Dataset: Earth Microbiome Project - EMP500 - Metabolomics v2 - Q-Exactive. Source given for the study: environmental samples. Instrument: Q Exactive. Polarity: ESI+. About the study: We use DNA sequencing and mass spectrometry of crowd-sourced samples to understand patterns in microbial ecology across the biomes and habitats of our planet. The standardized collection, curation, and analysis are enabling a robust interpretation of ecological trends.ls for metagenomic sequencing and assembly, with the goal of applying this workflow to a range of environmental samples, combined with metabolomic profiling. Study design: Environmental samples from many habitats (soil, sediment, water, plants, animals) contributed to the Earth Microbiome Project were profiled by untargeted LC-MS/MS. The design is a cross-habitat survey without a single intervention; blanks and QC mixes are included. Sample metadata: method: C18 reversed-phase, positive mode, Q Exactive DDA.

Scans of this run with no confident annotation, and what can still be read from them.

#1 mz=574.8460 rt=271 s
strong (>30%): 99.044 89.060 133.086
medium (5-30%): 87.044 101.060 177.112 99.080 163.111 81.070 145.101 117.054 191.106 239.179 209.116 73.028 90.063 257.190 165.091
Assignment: Fragments with one fitting formula: 165.091 C10H13O2+, 163.111 C11H15O+, 145.101 C11H13+, 133.086 C6H13O3+, 117.054 C5H9O3+, 101.060 C5H9O2+, 99.080 C6H11O+, 99.044 C5H7O2+, 89.060 C4H9O2+, 87.044 C4H7O2+, 81.070 C6H9+, 73.028 C3H5O2+. Commonly read as 133.086 (polyethylene glycol unit), 89.060 (polyethylene glycol unit), though other structures fit.

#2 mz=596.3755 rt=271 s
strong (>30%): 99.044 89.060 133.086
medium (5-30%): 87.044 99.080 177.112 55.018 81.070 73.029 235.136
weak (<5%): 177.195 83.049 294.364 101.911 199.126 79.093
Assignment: Fragments with one fitting formula: 133.086 C6H13O3+, 99.080 C6H11O+, 99.044 C5H7O2+, 89.060 C4H9O2+, 87.044 C4H7O2+, 81.070 C6H9+, 73.029 C3H5O2+. Commonly read as 133.086 (polyethylene glycol unit), 89.060 (polyethylene glycol unit), though other structures fit.

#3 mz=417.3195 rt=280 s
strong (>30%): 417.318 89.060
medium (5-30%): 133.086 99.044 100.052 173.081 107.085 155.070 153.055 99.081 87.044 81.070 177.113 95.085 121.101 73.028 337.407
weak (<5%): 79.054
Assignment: Fragments with one fitting formula: 155.070 C8H11O3+, 153.055 C8H9O3+, 133.086 C6H13O3+, 121.101 C9H13+, 107.085 C8H11+, 99.081 C6H11O+, 99.044 C5H7O2+, 95.085 C7H11+, 89.060 C4H9O2+, 87.044 C4H7O2+, 81.070 C6H9+, 79.054 C6H7+, 73.028 C3H5O2+. Commonly read as 133.086 (polyethylene glycol unit), 89.060 (polyethylene glycol unit), though other structures fit.

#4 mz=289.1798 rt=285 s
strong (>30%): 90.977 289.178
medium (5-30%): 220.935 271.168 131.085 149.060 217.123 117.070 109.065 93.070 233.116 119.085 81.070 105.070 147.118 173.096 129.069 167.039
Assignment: Best ion formula, uncertain: C18H25O3+. Much of the strong signal is not assigned to this ion.

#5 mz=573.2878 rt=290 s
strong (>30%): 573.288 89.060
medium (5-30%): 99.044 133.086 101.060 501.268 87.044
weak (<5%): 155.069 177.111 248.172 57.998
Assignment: Ion C26H46NaO12+, likely [M+Na]+ of C26H46O12; structure open. Likely class: Carboxylic acids and derivatives. Confidence 0.78.
Peak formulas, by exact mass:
573.288 = C26H46NaO12+ precursor
501.268 = C23H42NaO10+ (loss of C3H4O2)
155.069 = C8H11O3+
133.086 = C6H13O3+
101.060 = C5H9O2+
99.044 = C5H7O2+
89.060 = C4H9O2+
87.044 = C4H7O2+

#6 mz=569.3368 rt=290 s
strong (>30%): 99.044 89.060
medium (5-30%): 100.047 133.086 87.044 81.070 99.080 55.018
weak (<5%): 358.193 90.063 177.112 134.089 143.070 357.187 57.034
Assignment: Ion C26H50NO12+, likely [M+NH4]+ of C26H46O12; structure open. The selected precursor is its M+1 isotope peak. Confidence 0.86.

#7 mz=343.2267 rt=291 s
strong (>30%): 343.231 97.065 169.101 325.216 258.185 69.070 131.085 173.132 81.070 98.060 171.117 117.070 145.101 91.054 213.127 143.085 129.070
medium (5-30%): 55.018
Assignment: Mass differences fit H2O to 325.216. Fragments with one fitting formula: 173.132 C13H17+, 171.117 C13H15+, 169.101 C13H13+, 145.101 C11H13+, 143.085 C11H11+, 131.085 C10H11+, 129.070 C10H9+, 117.070 C9H9+, 98.060 C5H8NO+, 97.065 C6H9O+, 91.054 C7H7+, 81.070 C6H9+, 69.070 C5H9+, 55.018 C3H3O+. Commonly read as 91.054 (benzyl or tropylium), though other structures fit.

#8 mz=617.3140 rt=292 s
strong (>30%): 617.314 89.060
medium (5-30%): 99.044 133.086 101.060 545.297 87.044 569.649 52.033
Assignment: [M+Na]+ of C28H50O13; best candidate, uncertain: C#CCOCCOCCOCCOCCOCCOCCOCCOCCOCCOCCOCCOC(=O)C=C. Confidence 0.67.
Chance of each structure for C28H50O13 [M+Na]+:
C#CCOCCOCCOCCOCCOCCOCCOCCOCCOCCOCCOCCOC(=O)C=C, p=0.67
other, p=0.33
Peak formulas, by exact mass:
617.314 = C28H50NaO13+ precursor
545.297 = C27H45O11+ (loss of CH5NaO2)
133.086 = C6H13O3+
101.060 = C5H9O2+
99.044 = C5H7O2+
89.060 = C4H9O2+
87.044 = C4H7O2+

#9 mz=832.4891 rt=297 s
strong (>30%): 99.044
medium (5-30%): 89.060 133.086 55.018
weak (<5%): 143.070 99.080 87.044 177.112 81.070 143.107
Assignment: Ion C38H74NO18+, likely [M+NH4]+ of C38H70O18; structure open. Confidence 0.74.
Peak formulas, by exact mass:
143.070 = C7H11O3+
133.086 = C6H13O3+
99.044 = C5H7O2+
89.060 = C4H9O2+
55.018 = C3H3O+

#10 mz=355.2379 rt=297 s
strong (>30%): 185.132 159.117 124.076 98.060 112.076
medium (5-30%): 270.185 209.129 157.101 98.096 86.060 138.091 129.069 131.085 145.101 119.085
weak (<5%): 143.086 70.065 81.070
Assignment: Best ion formula, uncertain: C22H31N2O2+. Confidence 0.77.
Peak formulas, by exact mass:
270.185 = C18H24NO+ (loss of C4H7NO)
209.129 = C11H17N2O2+ (loss of C11H14)
185.132 = C14H17+ (loss of C8H14N2O2)
159.117 = C12H15+ (loss of C10H16N2O2)
157.101 = C12H13+ (loss of C10H18N2O2)
145.101 = C11H13+
143.086 = C11H11+
138.091 = C8H12NO+
131.085 = C10H11+
129.069 = C10H9+
124.076 = C7H10NO+
119.085 = C9H11+
112.076 = C6H10NO+
98.096 = C6H12N+
98.060 = C5H8NO+
86.060 = C4H8NO+

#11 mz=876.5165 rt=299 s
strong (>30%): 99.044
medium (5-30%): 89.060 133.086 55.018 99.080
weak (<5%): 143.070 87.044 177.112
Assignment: Best ion formula, uncertain: C40H78NO19+. Confidence 0.66.
Peak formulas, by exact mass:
143.070 = C7H11O3+
133.086 = C6H13O3+
99.080 = C6H11O+
99.044 = C5H7O2+
89.060 = C4H9O2+
87.044 = C4H7O2+
55.018 = C3H3O+

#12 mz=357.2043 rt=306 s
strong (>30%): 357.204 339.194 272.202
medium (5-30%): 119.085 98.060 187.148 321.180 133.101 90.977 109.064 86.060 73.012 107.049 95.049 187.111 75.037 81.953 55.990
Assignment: Best ion formula, uncertain: C20H30NaO4+. A better scan would help confirm this. Confidence 0.82.
Peak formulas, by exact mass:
357.204 = C20H30NaO4+ precursor
339.194 = C20H28NaO3+ (loss of H2O)
187.148 = C14H19+ (loss of C6H11NaO4)
187.111 = C13H15O+ (loss of C7H15NaO3)
133.101 = C10H13+
119.085 = C9H11+
109.064 = C7H9O+
107.049 = C7H7O+
95.049 = C6H7O+

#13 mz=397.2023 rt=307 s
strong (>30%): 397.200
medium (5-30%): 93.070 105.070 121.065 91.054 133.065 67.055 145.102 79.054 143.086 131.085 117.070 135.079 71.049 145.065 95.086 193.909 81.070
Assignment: Fragments with one fitting formula: 145.102 C11H13+, 143.086 C11H11+, 121.065 C8H9O+, 117.070 C9H9+, 105.070 C8H9+, 95.086 C7H11+, 93.070 C7H9+, 91.054 C7H7+, 81.070 C6H9+, 79.054 C6H7+, 71.049 C4H7O+, 67.055 C5H7+. Commonly read as 91.054 (benzyl or tropylium), though other structures fit. Ranked ion formulas (unconfirmed): C25H25N4O+ 0.43.

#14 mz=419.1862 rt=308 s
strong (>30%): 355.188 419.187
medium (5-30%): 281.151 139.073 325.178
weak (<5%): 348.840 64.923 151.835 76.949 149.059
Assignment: Ranked ion formulas (unconfirmed): C21H32NaO5S+ 0.32.

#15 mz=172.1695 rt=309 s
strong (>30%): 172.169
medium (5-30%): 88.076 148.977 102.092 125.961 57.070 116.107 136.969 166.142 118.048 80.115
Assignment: Ion C10H22NO+, likely [M+H]+ of C10H21NO; structure open. A better scan would help confirm this. Confidence 0.93.
Chance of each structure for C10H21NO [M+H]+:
Decanamide, CCCCCCCCCC(N)=O, p=0.43
other, p=0.57
Peak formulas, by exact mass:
172.169 = C10H22NO+ precursor
116.107 = C6H14NO+ (loss of C4H8)
102.092 = C5H12NO+ (loss of C5H10)
88.076 = C4H10NO+ (loss of C6H12)
57.070 = C4H9+ (loss of C6H13NO)

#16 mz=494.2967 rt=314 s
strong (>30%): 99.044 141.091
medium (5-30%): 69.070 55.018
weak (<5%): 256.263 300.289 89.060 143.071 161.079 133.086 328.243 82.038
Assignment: Fragments with one fitting formula: 141.091 C8H13O2+, 99.044 C5H7O2+, 69.070 C5H9+, 55.018 C3H3O+.

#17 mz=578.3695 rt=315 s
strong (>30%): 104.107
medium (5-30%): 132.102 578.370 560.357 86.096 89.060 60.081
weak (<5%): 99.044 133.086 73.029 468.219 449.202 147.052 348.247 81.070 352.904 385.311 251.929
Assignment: Best ion formula, uncertain: C32H52NO8+. Confidence 0.52.
Peak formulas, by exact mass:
578.370 = C32H52NO8+ precursor
560.357 = C32H50NO7+ (loss of H2O)
132.102 = C6H14NO2+
104.107 = C5H14NO+
99.044 = C5H7O2+
86.096 = C5H12N+
60.081 = C3H10N+

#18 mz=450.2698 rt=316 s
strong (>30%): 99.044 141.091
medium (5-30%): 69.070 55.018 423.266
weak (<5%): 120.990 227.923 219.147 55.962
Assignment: Ranked ion formulas (unconfirmed): C21H40NO9+ 0.74. If right, neutral C21H36O9, [M+NH4]+. Assuming C21H40NO9+: main product ions: 141.091 C8H13O2+, 99.044 C5H7O2+, 69.070 C5H9+, 55.018 C3H3O+.

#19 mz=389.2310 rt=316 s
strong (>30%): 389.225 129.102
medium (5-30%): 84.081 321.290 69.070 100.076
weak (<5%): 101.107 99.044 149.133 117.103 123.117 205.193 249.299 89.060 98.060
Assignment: Fragments with one fitting formula: 149.133 C11H17+, 129.102 C6H13N2O+, 123.117 C9H15+, 117.103 C5H13N2O+, 101.107 C5H13N2+, 100.076 C5H10NO+, 99.044 C5H7O2+, 84.081 C5H10N+, 69.070 C5H9+. Commonly read as 84.081 (lysine or pipecolate immonium), though other structures fit.

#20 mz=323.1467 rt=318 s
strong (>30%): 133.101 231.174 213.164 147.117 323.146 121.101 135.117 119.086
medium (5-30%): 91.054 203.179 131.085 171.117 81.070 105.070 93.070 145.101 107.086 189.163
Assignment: Best ion formula, uncertain: C15H24NaO6+. A better scan would help confirm this. Confidence 0.81.
Peak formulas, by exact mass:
323.146 = C15H24NaO6+ precursor
171.117 = C13H15+ (loss of C2H9NaO6)
147.117 = C11H15+ (loss of C4H9NaO6)
145.101 = C11H13+ (loss of C4H11NaO6)
135.117 = C10H15+ (loss of C5H9NaO6)
133.101 = C10H13+ (loss of C5H11NaO6)
131.085 = C10H11+ (loss of C5H13NaO6)
121.101 = C9H13+
119.086 = C9H11+
107.086 = C8H11+
105.070 = C8H9+
93.070 = C7H9+
91.054 = C7H7+
81.070 = C6H9+

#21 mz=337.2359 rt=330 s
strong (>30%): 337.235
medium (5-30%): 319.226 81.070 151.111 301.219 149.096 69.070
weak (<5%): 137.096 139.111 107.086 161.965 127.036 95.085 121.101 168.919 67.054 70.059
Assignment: Mass differences fit H2O to 319.226. Fragments with one fitting formula: 151.111 C10H15O+, 137.096 C9H13O+, 107.086 C8H11+, 95.085 C7H11+, 81.070 C6H9+, 69.070 C5H9+, 67.054 C5H7+.

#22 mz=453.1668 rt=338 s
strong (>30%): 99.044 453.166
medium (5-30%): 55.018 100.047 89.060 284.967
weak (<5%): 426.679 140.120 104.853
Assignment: Best ion formula, uncertain: C24H30KO6+. A better scan would help confirm this. Confidence 0.69.
Peak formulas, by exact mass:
453.166 = C24H30KO6+ precursor
99.044 = C5H7O2+
55.018 = C3H3O+

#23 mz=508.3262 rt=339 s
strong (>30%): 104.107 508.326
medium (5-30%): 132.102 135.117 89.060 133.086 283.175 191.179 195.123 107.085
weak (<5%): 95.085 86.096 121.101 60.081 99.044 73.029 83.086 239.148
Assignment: Tentatively CCC=CCC=CCC=CCC=CCC=CCC(=O)OCC(O)COC(OCC[N+](C)(C)C)C(=O)[O-] or a related isomer (C28H45NO7, [M+H]+). A better scan would help confirm this. Confidence 0.66.
Chance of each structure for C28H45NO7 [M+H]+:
CCC=CCC=CCC=CCC=CCC=CCC(=O)OCC(O)COC(OCC[N+](C)(C)C)C(=O)[O-], p=0.66
other, p=0.34
Peak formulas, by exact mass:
508.326 = C28H46NO7+ precursor
283.175 = C12H27O7+
195.123 = C8H19O5+
191.179 = C14H23+
135.117 = C10H15+
132.102 = C6H14NO2+
121.101 = C9H13+
107.085 = C8H11+
104.107 = C5H14NO+
99.044 = C5H7O2+
95.085 = C7H11+
86.096 = C5H12N+
60.081 = C3H10N+

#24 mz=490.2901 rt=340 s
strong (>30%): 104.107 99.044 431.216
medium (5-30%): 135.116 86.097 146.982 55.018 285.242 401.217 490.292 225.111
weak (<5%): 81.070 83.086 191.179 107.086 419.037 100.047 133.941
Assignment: Likely the lipid LPC 14:0 (C22H46NO7P, [M+Na]+). Confidence 0.82.
Peak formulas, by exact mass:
490.292 = C22H46NNaO7P+ precursor
431.216 = C19H37NaO7P+ (loss of C3H9N)
285.242 = C17H33O3+
225.111 = C12H17O4+
146.982 = C2H5NaO4P+
135.116 = C10H15+
104.107 = C5H14NO+
99.044 = C5H7O2+
86.097 = C5H12N+
83.086 = C6H11+
81.070 = C6H9+
55.018 = C3H3O+

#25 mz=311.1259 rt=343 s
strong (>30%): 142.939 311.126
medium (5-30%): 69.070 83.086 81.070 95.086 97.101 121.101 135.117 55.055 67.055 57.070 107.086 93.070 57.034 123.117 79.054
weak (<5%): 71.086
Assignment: Fragments with one fitting formula: 135.117 C10H15+, 123.117 C9H15+, 121.101 C9H13+, 107.086 C8H11+, 97.101 C7H13+, 95.086 C7H11+, 93.070 C7H9+, 83.086 C6H11+, 81.070 C6H9+, 79.054 C6H7+, 69.070 C5H9+, 67.055 C5H7+, 57.070 C4H9+, 57.034 C3H5O+, 55.055 C4H7+. Ranked ion formulas (unconfirmed): C13H28O2PS2+ 0.08.
